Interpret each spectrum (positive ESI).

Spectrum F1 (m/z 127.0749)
43.0180=34 <C2H3O+ loss of C5H8O>
43.0556=64
68.0241=16
77.0379=9 <C6H5+ loss of CH6O2>
79.0543=16 <C6H7+ loss of CH4O2>
81.0697=100 <C6H9+ loss of CH2O2>
127.0752=15 <C7H11O2+ precursor>
-> C7H11O2+; most likely C7H10O2 as [M+H]+. No structure assigned. Estimated probability 0.88. Elutes at 83.1 min.

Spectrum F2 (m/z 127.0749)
41.0380=6 <C3H5+ loss of C4H6O2>
43.0541=18 <C3H7+ loss of C4H4O2>
55.0559=9
67.0528=6
79.0551=15 <C6H7+ loss of CH4O2>
80.0574=13
81.0704=100 <C6H9+ loss of CH2O2>
85.0503=5
91.0496=5
109.0667=4
-> C7H11O2+; most likely C7H10O2 as [M+H]+. No structure assigned. Estimated probability 0.89. Elutes at 81.0 min.

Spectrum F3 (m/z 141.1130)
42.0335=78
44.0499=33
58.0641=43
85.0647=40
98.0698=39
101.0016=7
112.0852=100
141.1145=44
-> Best ion formula, uncertain: C6H13N4+. Another ion of the same compound would help confirm this. Elutes at 83.5 min.

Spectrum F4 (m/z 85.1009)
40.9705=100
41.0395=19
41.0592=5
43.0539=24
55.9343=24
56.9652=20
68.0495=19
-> Ion formula C6H13+; adduct and structure open. Much of the strong signal is not assigned to this ion. Elutes at 84.9 min.

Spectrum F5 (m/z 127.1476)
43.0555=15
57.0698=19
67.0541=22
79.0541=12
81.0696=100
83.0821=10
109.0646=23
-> Ion formula C9H19+; adduct and structure open. Much of the strong signal is not assigned to this ion. Elutes at 84.2 min.

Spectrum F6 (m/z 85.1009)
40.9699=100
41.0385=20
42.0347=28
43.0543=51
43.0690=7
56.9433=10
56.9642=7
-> Ion formula C6H13+; adduct and structure open. Elutes at 83.6 min.

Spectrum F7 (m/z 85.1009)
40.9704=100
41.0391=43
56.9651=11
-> Ion formula C6H13+; adduct and structure open. Much of the strong signal is not assigned to this ion. Elutes at 81.3 min.

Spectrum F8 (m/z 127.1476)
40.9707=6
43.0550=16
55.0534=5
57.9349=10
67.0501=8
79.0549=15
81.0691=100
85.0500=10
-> Best ion formula, uncertain: C9H19+. The call may need more than this one scan. Much of the strong signal is not assigned to this ion. Elutes at 81.5 min.

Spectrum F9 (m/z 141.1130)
42.0341=100 <C2H4N+ loss of C4H9N3>
56.9417=14
58.0643=28 <C3H8N+ loss of C3H5N3>
67.9341=13
68.0482=15
71.0605=17 <C3H7N2+ loss of C3H6N2>
83.0593=5 <C4H7N2+ loss of C2H6N2>
85.0758=89 <C4H9N2+ loss of C2H4N2>
95.0848=7
98.0720=8 <C4H8N3+ loss of C2H5N>
112.0850=35
115.0561=15
-> Likely Methenamine, C1N2CN3CN1CN(C2)C3 (C6H12N4, [M+H]+). Class: Diazinanes. Estimated probability 0.89. Elutes at 85.1 min.
Chance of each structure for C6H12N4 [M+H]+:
- 89% Methenamine, C1N2CN3CN1CN(C2)C3
- 11% not listed

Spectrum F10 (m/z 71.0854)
41.0393=100 <C3H5+ loss of C2H6>
41.0631=6
42.3459=27
-> Ion formula C5H11+; adduct and structure open. Estimated probability 0.99. Elutes at 81.9 min.

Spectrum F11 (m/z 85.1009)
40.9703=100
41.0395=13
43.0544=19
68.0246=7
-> Ion formula C6H13+; adduct and structure open. Much of the strong signal is not assigned to this ion. Elutes at 83.0 min.

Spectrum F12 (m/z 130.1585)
41.0403=38
55.0540=48 <C4H7+ loss of C4H13N>
57.0709=100 <C4H9+ loss of C4H11N>
57.1900=8
123.5353=9
-> Ion formula C8H20N+; adduct and structure open. Class: Organonitrogen compounds. Estimated probability 1.00. Elutes at 82.8 min.

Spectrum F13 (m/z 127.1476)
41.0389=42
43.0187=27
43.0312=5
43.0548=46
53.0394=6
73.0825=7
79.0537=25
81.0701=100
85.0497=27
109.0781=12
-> Ion formula C9H19+; adduct and structure open. Much of the strong signal is not assigned to this ion. Elutes at 82.5 min.

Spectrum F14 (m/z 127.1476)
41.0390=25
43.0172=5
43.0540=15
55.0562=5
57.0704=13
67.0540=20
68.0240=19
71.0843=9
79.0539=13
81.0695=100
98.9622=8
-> Ion formula C9H19+; adduct and structure open. Much of the strong signal is not assigned to this ion. Elutes at 82.0 min.

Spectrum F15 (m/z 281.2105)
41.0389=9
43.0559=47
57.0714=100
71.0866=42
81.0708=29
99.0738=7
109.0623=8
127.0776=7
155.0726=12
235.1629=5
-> Best ion formula, uncertain: C17H29O3+. The call may need more than this one scan. Elutes at 84.3 min.

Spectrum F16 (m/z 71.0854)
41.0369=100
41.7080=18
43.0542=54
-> Ion formula C5H11+; adduct and structure open. May be an in-source fragment. Much of the strong signal is not assigned to this ion. Elutes at 84.1 min.

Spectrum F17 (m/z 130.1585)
46.0657=83 <C2H8N+ loss of C6H12>
57.0703=20 <C4H9+ loss of C4H11N>
70.0291=100
70.0562=9
86.0978=8
113.9916=4
130.1589=69 <C8H20N+ precursor>
-> Ion formula C8H20N+; adduct and structure open. Class: Organonitrogen compounds. Estimated probability 0.98. Elutes at 82.2 min.

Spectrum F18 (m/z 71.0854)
41.0392=60 <C3H5+ loss of C2H6>
41.8670=4
43.0539=100 <C3H7+ loss of C2H4>
43.0899=5
46.1250=10
-> Ion formula C5H11+; adduct and structure open. Estimated probability 1.00. Elutes at 82.5 min.

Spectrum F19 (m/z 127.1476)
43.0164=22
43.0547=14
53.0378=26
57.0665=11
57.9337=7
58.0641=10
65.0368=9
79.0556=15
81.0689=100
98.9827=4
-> Best ion formula, uncertain: C9H19+. The call may need more than this one scan. Much of the strong signal is not assigned to this ion. Elutes at 80.4 min.

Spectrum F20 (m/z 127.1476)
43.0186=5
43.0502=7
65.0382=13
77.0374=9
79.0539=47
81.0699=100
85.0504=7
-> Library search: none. No formula scored well. Elutes at 83.6 min.

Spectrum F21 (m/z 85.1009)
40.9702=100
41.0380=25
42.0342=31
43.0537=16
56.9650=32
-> Ion formula C6H13+; adduct and structure open. Much of the strong signal is not assigned to this ion. Elutes at 81.8 min.

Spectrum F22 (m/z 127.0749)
41.0394=18 <C3H5+ loss of C4H6O2>
43.0174=11 <C2H3O+ loss of C5H8O>
43.0541=7 <C3H7+ loss of C4H4O2>
53.0391=15 <C4H5+ loss of C3H6O2>
57.0697=14 <C4H9+ loss of C3H2O2>
57.9348=4
67.0506=4
68.0261=6
68.0494=6
79.0499=14
81.0709=100 <C6H9+ loss of CH2O2>
81.0961=7
85.0491=21
109.0507=8
110.0469=7
-> C7H11O2+; most likely C7H10O2 as [M+H]+. No structure assigned. Estimated probability 0.87. Elutes at 81.5 min.

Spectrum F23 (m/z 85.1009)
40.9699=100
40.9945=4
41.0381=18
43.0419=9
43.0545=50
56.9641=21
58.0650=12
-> Ion formula C6H13+; adduct and structure open. Much of the strong signal is not assigned to this ion. Elutes at 80.8 min.

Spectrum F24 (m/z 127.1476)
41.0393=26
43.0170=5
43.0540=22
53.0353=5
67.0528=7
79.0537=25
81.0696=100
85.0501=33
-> Best ion formula, uncertain: C9H19+. The call may need more than this one scan. Much of the strong signal is not assigned to this ion. Elutes at 85.3 min.

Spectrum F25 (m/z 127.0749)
41.0380=15 <C3H5+ loss of C4H6O2>
43.0547=9 <C3H7+ loss of C4H4O2>
57.0703=11 <C4H9+ loss of C3H2O2>
65.0379=10 <C5H5+ loss of C2H6O2>
68.0234=9
71.0598=11
77.0366=11
79.0535=19 <C6H7+ loss of CH4O2>
81.0695=100 <C6H9+ loss of CH2O2>
85.0521=6
127.0728=5
-> C7H11O2+; most likely C7H10O2 as [M+H]+. No structure assigned. Estimated probability 0.87. Elutes at 82.1 min.

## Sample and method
Species: Homo sapiens
Instrument: 6545 Q-TOF LC/MS
This injection: blank injection
Data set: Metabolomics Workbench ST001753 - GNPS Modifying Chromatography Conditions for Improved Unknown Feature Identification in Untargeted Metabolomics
